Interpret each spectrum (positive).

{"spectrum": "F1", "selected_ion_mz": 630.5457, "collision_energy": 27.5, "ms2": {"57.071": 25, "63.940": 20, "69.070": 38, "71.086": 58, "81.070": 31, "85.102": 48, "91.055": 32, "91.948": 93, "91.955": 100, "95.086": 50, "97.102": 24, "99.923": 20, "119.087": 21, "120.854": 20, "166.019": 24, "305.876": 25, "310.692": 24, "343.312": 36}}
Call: Small ions: 119.087 C9H11+, 97.102 C7H13+, 95.086 C7H11+, 91.055 C7H7+, 85.102 C6H13+, 81.070 C6H9+, 71.086 C5H11+, 69.070 C5H9+, 57.071 C4H9+. Commonly read as 91.055 (benzyl or tropylium), though other structures fit. RT 9.8 min.

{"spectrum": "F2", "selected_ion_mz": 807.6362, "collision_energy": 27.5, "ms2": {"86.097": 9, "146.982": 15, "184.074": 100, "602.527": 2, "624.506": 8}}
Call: Tentatively the lipid SM 42:5;O2 (C47H87N2O6P, [M+H]+). Confidence 0.69. RT 9.9 min.
Peaks: 86.097 C5H12N+; 184.074 C5H15NO4P+

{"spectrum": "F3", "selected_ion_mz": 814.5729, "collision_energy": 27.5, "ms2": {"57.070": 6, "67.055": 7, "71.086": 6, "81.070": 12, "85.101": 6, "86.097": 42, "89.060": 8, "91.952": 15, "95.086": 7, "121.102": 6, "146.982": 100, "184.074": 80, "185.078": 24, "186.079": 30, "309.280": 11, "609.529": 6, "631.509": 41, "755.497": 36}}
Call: Tentatively the lipid PC O-38:6 (C46H82NO7P, [M+Na]+). A better scan would help confirm this. Confidence 0.67. RT 9.9 min.
Peaks: 57.070 C4H9+; 67.055 C5H7+; 71.086 C5H11+; 81.070 C6H9+; 85.101 C6H13+; 86.097 C5H12N+; 95.086 C7H11+; 121.102 C9H13+; 146.982 C2H5NaO4P+; 755.497 C43H73NaO7P+

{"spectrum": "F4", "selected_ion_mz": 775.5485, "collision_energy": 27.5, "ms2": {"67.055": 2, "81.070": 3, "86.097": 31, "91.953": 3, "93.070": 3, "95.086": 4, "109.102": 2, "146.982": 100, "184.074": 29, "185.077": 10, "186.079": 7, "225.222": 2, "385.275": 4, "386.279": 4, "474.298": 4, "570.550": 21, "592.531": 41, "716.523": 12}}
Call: Composition C45H77NO7P+; not identified further. The selected precursor is its M+1 isotope peak. The spectrum may be mixed. RT 9.9 min.

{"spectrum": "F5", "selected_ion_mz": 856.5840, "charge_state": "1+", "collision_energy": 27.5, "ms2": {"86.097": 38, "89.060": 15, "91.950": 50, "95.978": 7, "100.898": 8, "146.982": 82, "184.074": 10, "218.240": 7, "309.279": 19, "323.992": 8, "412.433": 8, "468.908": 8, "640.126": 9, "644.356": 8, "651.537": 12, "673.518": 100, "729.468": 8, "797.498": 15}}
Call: Ion C48H84NNaO8P+, likely [M+Na]+ of C48H84NO8P; structure open. Confidence 0.83. RT 9.9 min.
Peaks: 86.097 C5H12N+; 146.982 C2H5NaO4P+

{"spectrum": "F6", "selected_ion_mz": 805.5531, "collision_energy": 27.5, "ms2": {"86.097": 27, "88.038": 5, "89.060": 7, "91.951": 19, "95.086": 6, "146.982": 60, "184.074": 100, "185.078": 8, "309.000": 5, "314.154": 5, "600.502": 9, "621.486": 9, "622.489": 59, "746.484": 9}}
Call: Likely the lipid PC 38:7 (C46H78NO8P, [M+H]+). The selected precursor is its M+1 isotope peak. Confidence 0.87. RT 9.9 min.

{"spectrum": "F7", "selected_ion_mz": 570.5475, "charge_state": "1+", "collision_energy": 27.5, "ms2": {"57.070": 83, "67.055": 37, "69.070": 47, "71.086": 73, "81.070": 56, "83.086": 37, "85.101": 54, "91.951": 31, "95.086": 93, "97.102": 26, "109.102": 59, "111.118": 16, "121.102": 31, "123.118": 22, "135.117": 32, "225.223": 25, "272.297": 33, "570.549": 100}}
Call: Tentative formulas, best first: C35H72NO4+, score 0.76. Under C35H72NO4+: main product ions: 272.297 C17H38NO+, 225.223 C15H29O+, 135.117 C10H15+, 123.118 C9H15+, 121.102 C9H13+, 111.118 C8H15+, 109.102 C8H13+, 97.102 C7H13+, 95.086 C7H11+, 85.101 C6H13+, 83.086 C6H11+, 81.070 C6H9+, 71.086 C5H11+, 69.070 C5H9+, 67.055 C5H7+, 57.070 C4H9+. RT 9.9 min.

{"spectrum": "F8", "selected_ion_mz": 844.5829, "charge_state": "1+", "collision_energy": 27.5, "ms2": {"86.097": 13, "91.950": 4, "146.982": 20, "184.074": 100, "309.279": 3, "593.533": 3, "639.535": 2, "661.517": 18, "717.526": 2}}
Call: Tentative composition C49H83NO8P+. RT 9.9 min.
Peaks: 86.097 C5H12N+; 184.074 C5H15NO4P+

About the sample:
Organism or sample type: Mus musculus
Instrument: Thermo Q Exactive Orbitrap
Study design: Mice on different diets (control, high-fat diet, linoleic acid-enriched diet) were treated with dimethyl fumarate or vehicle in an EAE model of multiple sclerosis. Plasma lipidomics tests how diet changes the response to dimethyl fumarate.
Run details: medium: control diet; treatment: vehicle; material: blood plasma; chromatography: Reversed phase; Thermo Acclaim C30 (150 x 2.1mm,3um); sample source: Plasma
Data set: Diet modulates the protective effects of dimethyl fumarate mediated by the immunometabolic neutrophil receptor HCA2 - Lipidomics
